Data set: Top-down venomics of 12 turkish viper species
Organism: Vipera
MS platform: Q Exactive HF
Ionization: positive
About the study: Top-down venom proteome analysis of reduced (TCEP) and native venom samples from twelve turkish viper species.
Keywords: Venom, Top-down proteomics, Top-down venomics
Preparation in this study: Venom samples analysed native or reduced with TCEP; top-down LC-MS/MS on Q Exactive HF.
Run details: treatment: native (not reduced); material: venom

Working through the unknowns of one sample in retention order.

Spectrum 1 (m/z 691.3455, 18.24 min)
strong (>30%): 159.0918 [C10H11N2+] 72.0814 [C4H10N+]
medium (5-30%): 351.1339 130.0653 [C9H8N+] 86.0970 [C5H12N+] 144.0808 [C10H10N+] 187.0867 [C11H11N2O+] 286.1551 [C16H20N3O2+] 303.3311 136.0758 [C8H10NO+]
weak (<5%): 510.2713 [C27H36N5O5+] 160.0952 127.0868 [C6H11N2O+]
Result: Tentative composition C36H47N6O8+.

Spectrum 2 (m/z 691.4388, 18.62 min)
strong (>30%): 277.1548 [C15H21N2O3+] 86.0970 [C5H12N+] 249.1599 [C14H21N2O2+] 136.0759 [C8H10NO+] 303.3309
medium (5-30%): 185.1650 [C10H21N2O+] 390.2389 72.0815 [C4H10N+] 213.1599 [C11H21N2O2+] 84.0814 [C5H10N+] 203.1392 [C9H19N2O3+] 129.1025 [C6H13N2O+] 171.1129 [C8H15N2O2+] 278.1582
Result: Ion C35H59N6O8+, likely [M+H]+ of C35H58N6O8; structure open.

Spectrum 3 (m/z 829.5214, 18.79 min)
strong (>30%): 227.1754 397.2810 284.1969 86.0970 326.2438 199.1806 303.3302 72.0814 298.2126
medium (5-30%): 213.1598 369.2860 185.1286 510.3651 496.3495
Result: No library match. No confident formula. Low-mass fragments fit 86.0970 C5H12N+, 72.0814 C4H10N+. Often a marker: 86.0970 (leucine or isoleucine immonium); isomers are possible.

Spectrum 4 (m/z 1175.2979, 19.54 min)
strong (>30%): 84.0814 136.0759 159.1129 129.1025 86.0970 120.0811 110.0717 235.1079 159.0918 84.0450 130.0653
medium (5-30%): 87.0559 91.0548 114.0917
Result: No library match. No confident formula. Low-mass fragments fit 159.0918 C10H11N2+, 136.0759 C8H10NO+, 130.0653 C9H8N+, 129.1025 C6H13N2O+, 120.0811 C8H10N+, 114.0917 C6H12NO+, 110.0717 C5H8N3+, 91.0548 C7H7+, 87.0559 C3H7N2O+, 86.0970 C5H12N+, 84.0814 C5H10N+, 84.0450 C4H6NO+. Often a marker: 159.0918 (tryptophan immonium), 136.0759 (tyrosine immonium), 130.0653 (indole methylene); isomers are possible.

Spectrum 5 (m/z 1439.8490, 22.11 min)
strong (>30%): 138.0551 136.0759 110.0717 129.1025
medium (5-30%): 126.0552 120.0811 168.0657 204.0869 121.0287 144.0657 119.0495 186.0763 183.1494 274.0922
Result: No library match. No confident formula. Low-mass fragments fit 144.0657 C6H10NO3+, 138.0551 C7H8NO2+, 136.0759 C8H10NO+, 129.1025 C6H13N2O+, 126.0552 C6H8NO2+, 120.0811 C8H10N+, 110.0717 C5H8N3+. Often a marker: 136.0759 (tyrosine immonium), 120.0811 (phenylalanine immonium), 110.0717 (histidine immonium); isomers are possible.

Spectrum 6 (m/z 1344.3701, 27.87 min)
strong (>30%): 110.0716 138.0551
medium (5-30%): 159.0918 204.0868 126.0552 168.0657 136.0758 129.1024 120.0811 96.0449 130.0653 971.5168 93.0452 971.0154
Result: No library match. No confident formula. Low-mass fragments fit 159.0918 C10H11N2+, 138.0551 C7H8NO2+, 136.0758 C8H10NO+, 130.0653 C9H8N+, 129.1024 C6H13N2O+, 126.0552 C6H8NO2+, 120.0811 C8H10N+, 110.0716 C5H8N3+, 96.0449 C5H6NO+, 93.0452 C5H5N2+. Often a marker: 159.0918 (tryptophan immonium), 136.0758 (tyrosine immonium), 110.0716 (histidine immonium); isomers are possible.

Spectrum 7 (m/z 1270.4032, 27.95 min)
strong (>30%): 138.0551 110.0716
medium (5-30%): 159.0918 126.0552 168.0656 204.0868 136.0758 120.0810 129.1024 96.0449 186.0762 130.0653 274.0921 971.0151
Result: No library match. No confident formula. Low-mass fragments fit 159.0918 C10H11N2+, 138.0551 C7H8NO2+, 136.0758 C8H10NO+, 130.0653 C9H8N+, 129.1024 C6H13N2O+, 126.0552 C6H8NO2+, 120.0810 C8H10N+, 110.0716 C5H8N3+, 96.0449 C5H6NO+. Often a marker: 159.0918 (tryptophan immonium), 136.0758 (tyrosine immonium), 110.0716 (histidine immonium); isomers are possible.

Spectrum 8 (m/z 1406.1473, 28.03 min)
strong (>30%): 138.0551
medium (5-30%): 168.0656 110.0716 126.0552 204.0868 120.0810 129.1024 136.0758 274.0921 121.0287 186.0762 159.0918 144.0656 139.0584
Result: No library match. No confident formula. Low-mass fragments fit 159.0918 C10H11N2+, 144.0656 C6H10NO3+, 138.0551 C7H8NO2+, 136.0758 C8H10NO+, 129.1024 C6H13N2O+, 126.0552 C6H8NO2+, 120.0810 C8H10N+, 110.0716 C5H8N3+. Often a marker: 120.0810 (phenylalanine immonium), 110.0716 (histidine immonium); isomers are possible.

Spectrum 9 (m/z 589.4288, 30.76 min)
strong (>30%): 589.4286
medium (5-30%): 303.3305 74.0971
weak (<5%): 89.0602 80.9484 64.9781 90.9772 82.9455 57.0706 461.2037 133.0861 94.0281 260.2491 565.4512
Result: Composition C30H62NaO9+; not identified further. Another ion of the same compound would help confirm this.

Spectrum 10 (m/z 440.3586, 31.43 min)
strong (>30%): 89.0603 [C4H9O2+] 133.0861 [C6H13O3+]
medium (5-30%): 71.0862 [C5H11+] 85.1018 [C6H13+] 57.0706 [C4H9+] 219.0893 74.0971 177.1122 [C8H17O4+] 219.0879
weak (<5%): 90.9772
Result: [M+NH4]+ of C22H46O7; a weak lead is CCCCCCCCCCOCCOCCOCCOCCOCCOCCO or something close to it. Likely class: Organooxygen compounds.
Structure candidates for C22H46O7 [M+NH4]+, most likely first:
CCCCCCCCCCOCCOCCOCCOCCOCCOCCO 61%
CC(C)CCCCCCCOCCOCCOCCOCCOCCOCCO 6%
other 33%

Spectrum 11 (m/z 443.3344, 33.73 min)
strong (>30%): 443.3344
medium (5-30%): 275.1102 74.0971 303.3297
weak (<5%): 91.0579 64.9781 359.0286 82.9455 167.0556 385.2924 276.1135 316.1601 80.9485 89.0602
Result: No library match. No confident formula. Low-mass fragments fit 89.0602 C4H9O2+, 74.0971 C4H12N+.
